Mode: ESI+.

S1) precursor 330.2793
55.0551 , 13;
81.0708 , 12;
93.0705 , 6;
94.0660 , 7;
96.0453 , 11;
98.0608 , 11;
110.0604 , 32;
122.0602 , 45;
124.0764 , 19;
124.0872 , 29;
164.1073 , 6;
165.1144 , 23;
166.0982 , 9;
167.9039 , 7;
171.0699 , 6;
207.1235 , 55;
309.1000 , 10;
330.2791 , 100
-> Fragments with one fitting formula: 164.1073 C10H14NO+, 124.0872 C6H10N3+, 124.0764 C7H10NO+, 122.0602 C7H8NO+, 110.0604 C6H8NO+, 98.0608 C5H8NO+, 93.0705 C7H9+. Formula: undetermined. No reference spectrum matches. tR 6.9 min.

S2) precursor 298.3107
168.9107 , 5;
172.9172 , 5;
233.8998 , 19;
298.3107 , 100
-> The ion is C19H40NO+. tR 7.0 min.

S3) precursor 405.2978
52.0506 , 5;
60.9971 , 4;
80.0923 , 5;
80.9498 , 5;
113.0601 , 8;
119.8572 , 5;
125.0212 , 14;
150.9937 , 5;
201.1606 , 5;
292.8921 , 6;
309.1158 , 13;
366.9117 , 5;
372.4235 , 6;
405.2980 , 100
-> The ion is C23H42NaO4+. This ion alone may not settle the call. tR 7.0 min.

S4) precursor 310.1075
57.0707 , 4 "C4H9+";
151.1962 , 4;
200.8857 , 5;
239.7411 , 4;
295.0841 , 43 "C17H13NO4+•";
310.1069 , 100 "precursor"
-> Likely formula C18H15NO4 ([M+H]+, ion C18H16NO4+). tR 7.1 min.

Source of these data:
Sample origin: Homo sapiens
MS platform: Q Exactive
Method: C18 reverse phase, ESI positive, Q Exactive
Treatment: anti-inflammatory diet
Material: feces
Clinical group: rheumatoid arthritis
Extract: methanol-water (1:1)
Time: visit T3
Project: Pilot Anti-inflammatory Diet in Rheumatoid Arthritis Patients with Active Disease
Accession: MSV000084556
